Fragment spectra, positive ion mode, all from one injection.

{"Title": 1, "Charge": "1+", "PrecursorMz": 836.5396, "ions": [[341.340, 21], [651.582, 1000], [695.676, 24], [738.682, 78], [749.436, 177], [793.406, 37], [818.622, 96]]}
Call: Best ion formula, uncertain: C46H79NO10P+. This scan alone may not settle the call. It comes off at 24.8 min.

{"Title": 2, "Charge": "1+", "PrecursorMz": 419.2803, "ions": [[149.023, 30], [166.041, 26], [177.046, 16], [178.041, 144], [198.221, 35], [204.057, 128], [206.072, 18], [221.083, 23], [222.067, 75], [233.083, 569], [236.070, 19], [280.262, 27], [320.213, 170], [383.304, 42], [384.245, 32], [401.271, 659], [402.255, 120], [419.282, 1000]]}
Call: Losses from the precursor: NH3 to 402.255, H2O to 401.271. Ranked ion formulas (unconfirmed): C25H40ClN2O+ (95% of fragment height). The first would be C25H39ClN2O as [M+H]+. If C25H40ClN2O+: assigned ions: 402.255 C25H37ClNO+, 401.271 C25H38ClN2+, 384.245 C25H35ClN+, 383.304 C25H39N2O+, 320.213 C20H31ClN+, 280.262 C18H34NO+, 233.083 C13H14ClN2+, 222.067 C12H13ClNO+, 204.057 C12H11ClN+, 198.221 C13H28N+, 178.041 C10H9ClN+. It comes off at 24.9 min.

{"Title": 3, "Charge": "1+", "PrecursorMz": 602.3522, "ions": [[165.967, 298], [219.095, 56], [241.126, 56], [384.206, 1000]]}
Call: Likely Cn1c(=O)n(Cc2cc(C(C)(C)C)c(O)c(C(C)(C)C)c2)c(=O)n(Cc2cc(C(C)(C)C)c(O)c(C(C)(C)C)c2)c1=O (C34H49N3O5, [M+Na]+). This scan alone may not settle the call. Confidence 0.73. It comes off at 25.1 min.
Ranked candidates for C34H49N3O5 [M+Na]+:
  Cn1c(=O)n(Cc2cc(C(C)(C)C)c(O)c(C(C)(C)C)c2)c(=O)n(Cc2cc(C(C)(C)C)c(O)c(C(C)(C)C)c2)c1=O, p=73%
  something else, p=27%
Peak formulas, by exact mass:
  219.095 C6H16N2NaO5+
  384.206 C25H29NaO2+•

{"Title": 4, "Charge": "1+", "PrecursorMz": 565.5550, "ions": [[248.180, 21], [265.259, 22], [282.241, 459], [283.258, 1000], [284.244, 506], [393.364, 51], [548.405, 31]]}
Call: Best ion formula, uncertain: C36H71N2O2+. The selected precursor is its M+2 isotope peak. It comes off at 25.2 min.

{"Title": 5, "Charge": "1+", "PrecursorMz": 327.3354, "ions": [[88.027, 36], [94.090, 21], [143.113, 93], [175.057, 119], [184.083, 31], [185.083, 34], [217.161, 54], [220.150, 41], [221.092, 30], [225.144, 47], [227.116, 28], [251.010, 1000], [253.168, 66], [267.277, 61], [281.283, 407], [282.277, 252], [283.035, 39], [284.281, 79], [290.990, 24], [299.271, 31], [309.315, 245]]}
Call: Ion formula C20H43N2O+; adduct and structure open. This scan alone may not settle the call. Much of the strong signal is not assigned to this ion. It comes off at 25.5 min.

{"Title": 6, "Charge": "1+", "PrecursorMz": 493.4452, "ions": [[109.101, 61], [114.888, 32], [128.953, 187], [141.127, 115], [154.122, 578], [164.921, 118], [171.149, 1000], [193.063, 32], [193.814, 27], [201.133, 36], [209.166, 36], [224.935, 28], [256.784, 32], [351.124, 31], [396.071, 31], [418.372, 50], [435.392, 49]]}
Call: Low-mass fragments fit 154.122 C9H16NO+, 141.127 C9H17O+, 109.101 C8H13+. Ranked ion formulas (unconfirmed): C29H57N4O2+ (53% of fragment height). It comes off at 25.6 min.

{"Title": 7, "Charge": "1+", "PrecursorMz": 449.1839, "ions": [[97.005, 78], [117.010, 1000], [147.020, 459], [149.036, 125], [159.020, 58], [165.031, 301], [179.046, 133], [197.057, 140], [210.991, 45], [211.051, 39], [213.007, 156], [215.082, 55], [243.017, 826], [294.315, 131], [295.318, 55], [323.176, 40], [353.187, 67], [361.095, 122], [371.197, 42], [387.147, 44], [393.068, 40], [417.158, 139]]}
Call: Best ion formula, uncertain: C20H35O7P2+. Confidence 0.58. It comes off at 25.6 min.
Peak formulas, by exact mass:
  97.005 CH6O3P+
  147.020 C5H8O3P+
  149.036 C5H10O3P+
  159.020 C6H8O3P+
  165.031 C5H10O4P+
  179.046 C6H12O4P+
  210.991 C5H9O5P2+
  213.007 C5H11O5P2+
  215.082 C10H16O3P+
  243.017 C6H13O6P2+
  323.176 C18H28O3P+
  353.187 C19H30O4P+
  361.095 C15H23O6P2+
  387.147 C18H29O5P2+
  417.158 C19H31O6P2+

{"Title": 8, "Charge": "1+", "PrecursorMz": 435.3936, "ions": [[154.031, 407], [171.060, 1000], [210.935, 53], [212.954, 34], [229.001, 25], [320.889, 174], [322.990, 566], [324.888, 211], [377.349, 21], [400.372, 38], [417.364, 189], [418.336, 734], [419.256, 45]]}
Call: Ion formula C27H51N2O2+; adduct and structure open. This scan alone may not settle the call. Much of the strong signal is not assigned to this ion. It comes off at 25.7 min.

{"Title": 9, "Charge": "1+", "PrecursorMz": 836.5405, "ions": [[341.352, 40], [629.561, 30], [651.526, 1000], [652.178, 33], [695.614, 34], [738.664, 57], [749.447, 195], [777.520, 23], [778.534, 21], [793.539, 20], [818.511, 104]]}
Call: Best ion formula, uncertain: C46H79NO10P+. Confidence 0.80. It comes off at 25.9 min.
Peak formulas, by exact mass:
  818.511 C46H75O10P+•

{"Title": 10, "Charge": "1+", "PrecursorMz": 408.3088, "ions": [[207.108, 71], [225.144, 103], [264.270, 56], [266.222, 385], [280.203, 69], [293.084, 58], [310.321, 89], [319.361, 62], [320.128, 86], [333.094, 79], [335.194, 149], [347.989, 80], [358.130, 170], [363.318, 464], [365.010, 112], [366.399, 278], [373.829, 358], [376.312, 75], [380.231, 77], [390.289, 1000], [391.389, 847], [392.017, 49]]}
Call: Best ion formula, uncertain: C24H42NO4+. This scan alone may not settle the call. Much of the strong signal is not assigned to this ion. It comes off at 26.0 min.

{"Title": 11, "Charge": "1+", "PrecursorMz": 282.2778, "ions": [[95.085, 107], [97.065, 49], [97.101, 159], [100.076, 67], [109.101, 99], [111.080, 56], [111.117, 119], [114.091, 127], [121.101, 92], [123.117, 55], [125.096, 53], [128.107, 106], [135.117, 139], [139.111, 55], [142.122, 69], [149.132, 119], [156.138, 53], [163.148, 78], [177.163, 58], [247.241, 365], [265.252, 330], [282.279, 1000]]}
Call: A weak lead: FA 18:1 amide, C18H35NO, [M+H]+. Confidence 0.50. It comes off at 26.0 min.
Peak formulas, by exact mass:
  95.085 C7H11+
  97.065 C6H9O+
  97.101 C7H13+
  100.076 C5H10NO+
  109.101 C8H13+
  111.080 C7H11O+
  111.117 C8H15+
  114.091 C6H12NO+
  121.101 C9H13+
  123.117 C9H15+
  125.096 C8H13O+
  128.107 C7H14NO+
  135.117 C10H15+
  139.111 C9H15O+
  142.122 C8H16NO+
  149.132 C11H17+
  156.138 C9H18NO+
  247.241 C18H31+
  265.252 C18H33O+
  282.279 precursor

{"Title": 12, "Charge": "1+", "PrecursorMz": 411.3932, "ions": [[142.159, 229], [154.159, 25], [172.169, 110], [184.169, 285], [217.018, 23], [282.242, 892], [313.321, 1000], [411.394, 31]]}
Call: Likely formula C25H50N2O2 ([M+H]+, ion C25H51N2O2+). Confidence 0.72. It comes off at 26.3 min.
Peak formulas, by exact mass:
  142.159 C9H20N+
  172.169 C10H22NO+
  184.169 C11H22NO+
  282.242 C17H32NO2+
  313.321 C19H41N2O+
  411.394 precursor

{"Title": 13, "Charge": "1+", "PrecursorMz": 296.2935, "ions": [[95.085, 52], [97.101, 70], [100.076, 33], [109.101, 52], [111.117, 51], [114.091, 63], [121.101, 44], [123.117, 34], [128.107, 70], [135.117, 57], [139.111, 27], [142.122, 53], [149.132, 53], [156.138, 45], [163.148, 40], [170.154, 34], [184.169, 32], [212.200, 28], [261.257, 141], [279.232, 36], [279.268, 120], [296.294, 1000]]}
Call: Likely formula C19H37NO ([M+H]+, ion C19H38NO+). Confidence 0.88. It comes off at 26.4 min.
Peak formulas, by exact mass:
  95.085 C7H11+
  97.101 C7H13+
  100.076 C5H10NO+
  109.101 C8H13+
  111.117 C8H15+
  114.091 C6H12NO+
  121.101 C9H13+
  123.117 C9H15+
  128.107 C7H14NO+
  135.117 C10H15+
  139.111 C9H15O+
  142.122 C8H16NO+
  149.132 C11H17+
  156.138 C9H18NO+
  170.154 C10H20NO+
  184.169 C11H22NO+
  212.200 C13H26NO+
  261.257 C19H33+
  279.268 C19H35O+
  296.294 precursor

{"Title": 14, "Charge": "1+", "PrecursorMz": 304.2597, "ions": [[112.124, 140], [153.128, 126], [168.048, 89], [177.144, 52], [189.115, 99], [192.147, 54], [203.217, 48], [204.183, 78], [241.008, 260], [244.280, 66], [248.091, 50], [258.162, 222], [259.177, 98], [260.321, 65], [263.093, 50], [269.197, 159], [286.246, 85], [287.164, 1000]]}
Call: Ion formula C18H35NNaO+; adduct and structure open. Another ion of the same compound would help confirm this. It comes off at 26.6 min.

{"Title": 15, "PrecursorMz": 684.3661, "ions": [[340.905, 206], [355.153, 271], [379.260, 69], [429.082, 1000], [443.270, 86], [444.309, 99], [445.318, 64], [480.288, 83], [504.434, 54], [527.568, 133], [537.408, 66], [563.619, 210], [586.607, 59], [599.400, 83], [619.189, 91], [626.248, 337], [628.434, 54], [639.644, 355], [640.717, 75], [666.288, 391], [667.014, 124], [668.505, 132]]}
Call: Likely siloxane background ion. This scan alone may not settle the call. Confidence 0.93. It comes off at 26.8 min.

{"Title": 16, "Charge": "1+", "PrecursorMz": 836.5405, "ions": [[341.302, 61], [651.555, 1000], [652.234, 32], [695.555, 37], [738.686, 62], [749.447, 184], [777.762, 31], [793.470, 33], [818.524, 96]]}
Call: Best ion formula, uncertain: C46H79NO10P+. This scan alone may not settle the call. Confidence 0.70. It comes off at 27.0 min.
Peak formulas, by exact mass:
  651.555 C40H75O6+

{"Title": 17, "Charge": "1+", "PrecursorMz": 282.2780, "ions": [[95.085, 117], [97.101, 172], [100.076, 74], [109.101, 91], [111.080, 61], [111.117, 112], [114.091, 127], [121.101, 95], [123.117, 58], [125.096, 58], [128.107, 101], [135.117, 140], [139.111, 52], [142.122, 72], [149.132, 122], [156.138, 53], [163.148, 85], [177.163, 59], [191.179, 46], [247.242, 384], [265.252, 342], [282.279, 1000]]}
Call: A weak lead: FA 18:1 amide, C18H35NO, [M+H]+. Confidence 0.53. It comes off at 27.1 min.
Peak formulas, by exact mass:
  95.085 C7H11+
  97.101 C7H13+
  100.076 C5H10NO+
  109.101 C8H13+
  111.080 C7H11O+
  111.117 C8H15+
  114.091 C6H12NO+
  121.101 C9H13+
  123.117 C9H15+
  125.096 C8H13O+
  128.107 C7H14NO+
  135.117 C10H15+
  139.111 C9H15O+
  142.122 C8H16NO+
  149.132 C11H17+
  156.138 C9H18NO+
  247.242 C18H31+
  265.252 C18H33O+
  282.279 precursor

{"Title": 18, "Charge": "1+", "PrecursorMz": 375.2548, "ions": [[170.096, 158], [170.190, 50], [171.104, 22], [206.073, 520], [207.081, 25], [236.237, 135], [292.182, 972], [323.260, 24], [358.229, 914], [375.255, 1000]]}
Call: Losses from the precursor: NH3 to 358.229. Low-mass fragments fit 170.190 C11H24N+, 170.096 C12H12N+. Ranked ion formulas (unconfirmed): C23H36ClN2+ (100% of fragment height). It comes off at 27.1 min.

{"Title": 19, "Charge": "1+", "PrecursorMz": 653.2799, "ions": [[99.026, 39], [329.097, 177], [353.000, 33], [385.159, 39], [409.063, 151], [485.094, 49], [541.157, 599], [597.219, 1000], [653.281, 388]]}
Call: Losses from the precursor: C4H8 to 597.219. Ranked ion formulas (unconfirmed): C36H42N2NaO8+ (95% of fragment height). It comes off at 27.2 min.

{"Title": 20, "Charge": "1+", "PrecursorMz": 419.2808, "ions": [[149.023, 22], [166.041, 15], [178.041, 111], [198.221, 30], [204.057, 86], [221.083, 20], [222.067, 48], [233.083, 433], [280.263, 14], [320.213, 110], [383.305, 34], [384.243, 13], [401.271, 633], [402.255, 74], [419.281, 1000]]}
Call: Losses from the precursor: NH3 to 402.255, H2O to 401.271. Ranked ion formulas (unconfirmed): C25H40ClN2O+ (94% of fragment height). The first would be C25H39ClN2O as [M+H]+. If C25H40ClN2O+: fragments: 402.255 C25H37ClNO+, 401.271 C25H38ClN2+, 383.305 C25H39N2O+, 320.213 C20H31ClN+, 233.083 C13H14ClN2+, 222.067 C12H13ClNO+, 204.057 C12H11ClN+, 198.221 C13H28N+, 178.041 C10H9ClN+. It comes off at 27.5 min.

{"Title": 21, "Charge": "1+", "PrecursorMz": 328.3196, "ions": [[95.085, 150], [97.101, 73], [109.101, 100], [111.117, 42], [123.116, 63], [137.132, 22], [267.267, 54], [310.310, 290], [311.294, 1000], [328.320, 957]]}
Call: Likely NAE 18:0, CCCCCCCCCCCCCCCCCC(=O)NCCO or a close isomer (C20H41NO2, [M+H]+). Confidence 0.70. It comes off at 27.6 min.
Ranked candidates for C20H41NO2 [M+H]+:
  NAE 18:0, CCCCCCCCCCCCCCCCCC(=O)NCCO, p=70%
  something else, p=30%
Peak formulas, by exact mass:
  95.085 C7H11+
  97.101 C7H13+
  109.101 C8H13+
  111.117 C8H15+
  123.116 C9H15+
  267.267 C18H35O+
  310.310 C20H40NO+
  311.294 C20H39O2+
  328.320 precursor

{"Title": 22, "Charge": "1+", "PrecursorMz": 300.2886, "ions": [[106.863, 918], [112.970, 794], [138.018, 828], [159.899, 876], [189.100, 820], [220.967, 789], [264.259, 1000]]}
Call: Ion formula C18H38NO2+; adduct and structure open. It comes off at 27.7 min.

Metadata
Organism: Mus musculus
Mass spectrometer: LTQ Orbitrap Velos
Study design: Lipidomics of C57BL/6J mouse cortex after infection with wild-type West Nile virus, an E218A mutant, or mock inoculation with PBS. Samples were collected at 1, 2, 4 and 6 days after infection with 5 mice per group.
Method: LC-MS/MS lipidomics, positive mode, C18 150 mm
Extract: MPLEx chloroform/methanol, lipid phase
Time: 4 days
Material: brain cortex
Strain: C57BL/6J
Treatment: mock (PBS)
Project: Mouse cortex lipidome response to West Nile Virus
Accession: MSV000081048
